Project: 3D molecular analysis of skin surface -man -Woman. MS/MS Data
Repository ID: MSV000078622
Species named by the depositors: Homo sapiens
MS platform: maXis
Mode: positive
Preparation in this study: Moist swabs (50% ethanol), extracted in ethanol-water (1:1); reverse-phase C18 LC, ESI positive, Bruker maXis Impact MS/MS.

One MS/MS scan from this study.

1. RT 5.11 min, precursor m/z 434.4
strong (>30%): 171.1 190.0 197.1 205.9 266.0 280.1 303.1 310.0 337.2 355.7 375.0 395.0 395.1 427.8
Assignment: Ion formula probably C27H48NO3+.
